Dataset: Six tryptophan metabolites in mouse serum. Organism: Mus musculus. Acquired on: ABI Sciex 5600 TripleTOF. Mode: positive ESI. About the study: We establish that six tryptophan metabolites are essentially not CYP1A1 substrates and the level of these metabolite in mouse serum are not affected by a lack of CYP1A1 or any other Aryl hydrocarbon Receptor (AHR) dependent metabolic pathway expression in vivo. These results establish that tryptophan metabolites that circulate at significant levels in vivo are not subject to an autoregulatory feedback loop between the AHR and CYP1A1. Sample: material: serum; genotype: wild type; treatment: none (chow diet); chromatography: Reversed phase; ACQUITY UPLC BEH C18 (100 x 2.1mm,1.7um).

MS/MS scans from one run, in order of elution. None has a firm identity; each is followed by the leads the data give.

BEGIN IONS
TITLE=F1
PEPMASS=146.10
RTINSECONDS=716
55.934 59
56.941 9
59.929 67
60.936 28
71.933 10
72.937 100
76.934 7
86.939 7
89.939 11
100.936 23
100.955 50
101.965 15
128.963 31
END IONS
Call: Reads as inorganic or metal-containing ion.

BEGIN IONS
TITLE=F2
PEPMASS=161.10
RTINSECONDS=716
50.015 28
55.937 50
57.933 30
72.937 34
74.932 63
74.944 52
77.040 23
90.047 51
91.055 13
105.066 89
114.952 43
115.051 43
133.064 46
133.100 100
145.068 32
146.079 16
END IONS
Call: Reads as inorganic or metal-containing ion. This scan alone may not settle the call.

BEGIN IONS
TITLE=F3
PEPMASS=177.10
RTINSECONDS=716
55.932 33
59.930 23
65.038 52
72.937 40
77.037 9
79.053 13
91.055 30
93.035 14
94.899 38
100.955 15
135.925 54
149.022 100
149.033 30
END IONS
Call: Reads as inorganic or metal-containing ion. This scan alone may not settle the call.

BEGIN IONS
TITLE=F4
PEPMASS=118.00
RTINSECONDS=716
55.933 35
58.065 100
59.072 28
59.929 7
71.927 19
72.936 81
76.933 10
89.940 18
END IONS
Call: Reads as inorganic or metal-containing ion.

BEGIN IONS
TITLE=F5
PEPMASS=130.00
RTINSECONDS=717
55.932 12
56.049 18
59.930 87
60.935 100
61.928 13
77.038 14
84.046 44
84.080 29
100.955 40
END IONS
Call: Reads as inorganic or metal-containing ion.

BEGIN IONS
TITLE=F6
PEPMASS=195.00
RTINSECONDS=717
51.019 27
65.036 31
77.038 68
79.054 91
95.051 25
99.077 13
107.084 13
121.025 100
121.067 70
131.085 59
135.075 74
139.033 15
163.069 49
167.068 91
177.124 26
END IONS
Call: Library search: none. Formula: undetermined.

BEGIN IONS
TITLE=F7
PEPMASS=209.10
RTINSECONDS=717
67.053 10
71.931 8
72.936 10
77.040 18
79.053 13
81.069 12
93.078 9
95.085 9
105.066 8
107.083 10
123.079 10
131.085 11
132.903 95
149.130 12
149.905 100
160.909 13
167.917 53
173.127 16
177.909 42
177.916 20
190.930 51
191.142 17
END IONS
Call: Reads as inorganic or metal-containing ion.

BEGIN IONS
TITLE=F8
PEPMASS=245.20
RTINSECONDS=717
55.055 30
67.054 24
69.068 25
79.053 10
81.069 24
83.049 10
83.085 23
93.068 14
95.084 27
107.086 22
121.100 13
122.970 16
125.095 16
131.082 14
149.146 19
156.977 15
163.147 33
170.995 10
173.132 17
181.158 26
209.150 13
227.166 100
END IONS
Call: Reads as inorganic or metal-containing ion. This scan alone may not settle the call.

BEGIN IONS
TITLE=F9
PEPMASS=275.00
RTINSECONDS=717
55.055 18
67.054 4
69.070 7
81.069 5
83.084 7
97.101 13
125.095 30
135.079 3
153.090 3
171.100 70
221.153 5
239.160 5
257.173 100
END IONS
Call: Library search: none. Formula: undetermined. Fragments with one fitting formula: 69.070 C5H9+.

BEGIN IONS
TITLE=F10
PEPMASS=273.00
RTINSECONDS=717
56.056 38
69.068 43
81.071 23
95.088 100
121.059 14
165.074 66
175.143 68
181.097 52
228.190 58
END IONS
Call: Reads as inorganic or metal-containing ion. This scan alone may not settle the call.

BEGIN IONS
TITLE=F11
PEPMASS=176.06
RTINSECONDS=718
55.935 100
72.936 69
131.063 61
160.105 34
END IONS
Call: Reads as inorganic or metal-containing ion. This scan alone may not settle the call.

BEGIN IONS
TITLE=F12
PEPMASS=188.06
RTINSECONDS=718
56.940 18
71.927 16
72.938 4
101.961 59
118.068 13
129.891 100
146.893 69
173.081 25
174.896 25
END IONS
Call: Reads as inorganic or metal-containing ion.

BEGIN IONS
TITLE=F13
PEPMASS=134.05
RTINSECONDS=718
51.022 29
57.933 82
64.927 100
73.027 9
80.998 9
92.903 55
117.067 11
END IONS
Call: Reads as inorganic or metal-containing ion.

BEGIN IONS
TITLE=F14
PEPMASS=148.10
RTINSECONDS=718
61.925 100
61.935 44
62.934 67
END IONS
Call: Reads as inorganic or metal-containing ion. This scan alone may not settle the call.

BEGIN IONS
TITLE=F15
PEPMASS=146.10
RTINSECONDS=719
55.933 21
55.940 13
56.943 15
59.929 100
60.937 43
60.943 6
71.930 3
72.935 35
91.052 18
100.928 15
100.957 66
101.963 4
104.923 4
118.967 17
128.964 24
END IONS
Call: Reads as inorganic or metal-containing ion.

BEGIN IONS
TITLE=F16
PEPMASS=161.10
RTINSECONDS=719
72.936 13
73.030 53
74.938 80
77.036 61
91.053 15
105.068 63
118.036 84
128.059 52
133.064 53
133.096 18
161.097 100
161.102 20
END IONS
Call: Reads as inorganic or metal-containing ion. This scan alone may not settle the call.

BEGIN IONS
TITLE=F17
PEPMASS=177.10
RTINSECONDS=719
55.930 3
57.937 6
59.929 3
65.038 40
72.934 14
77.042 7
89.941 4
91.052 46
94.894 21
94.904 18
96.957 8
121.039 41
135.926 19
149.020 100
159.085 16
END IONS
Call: Reads as inorganic or metal-containing ion. This scan alone may not settle the call.

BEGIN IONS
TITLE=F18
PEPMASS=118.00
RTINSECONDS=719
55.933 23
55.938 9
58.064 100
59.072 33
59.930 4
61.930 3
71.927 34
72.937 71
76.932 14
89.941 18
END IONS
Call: Reads as inorganic or metal-containing ion.

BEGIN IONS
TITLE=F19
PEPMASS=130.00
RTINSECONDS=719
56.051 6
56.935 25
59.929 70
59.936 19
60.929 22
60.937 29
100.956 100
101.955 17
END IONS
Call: Reads as inorganic or metal-containing ion.

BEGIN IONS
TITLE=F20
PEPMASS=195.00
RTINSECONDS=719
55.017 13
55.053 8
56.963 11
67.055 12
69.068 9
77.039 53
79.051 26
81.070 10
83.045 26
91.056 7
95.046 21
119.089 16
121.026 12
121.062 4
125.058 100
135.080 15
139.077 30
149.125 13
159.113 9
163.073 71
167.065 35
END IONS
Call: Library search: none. Formula: undetermined.

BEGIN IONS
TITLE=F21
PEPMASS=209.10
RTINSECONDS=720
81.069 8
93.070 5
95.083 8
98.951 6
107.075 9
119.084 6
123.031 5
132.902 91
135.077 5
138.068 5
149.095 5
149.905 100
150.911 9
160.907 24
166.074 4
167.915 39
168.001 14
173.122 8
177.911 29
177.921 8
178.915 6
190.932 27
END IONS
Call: Reads as inorganic or metal-containing ion.

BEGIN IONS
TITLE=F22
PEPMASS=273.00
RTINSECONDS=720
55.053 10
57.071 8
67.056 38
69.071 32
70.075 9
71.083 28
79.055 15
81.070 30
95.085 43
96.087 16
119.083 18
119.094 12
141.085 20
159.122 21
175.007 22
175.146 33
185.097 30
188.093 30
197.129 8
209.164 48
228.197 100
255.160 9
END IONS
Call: Reads as inorganic or metal-containing ion. This scan alone may not settle the call.
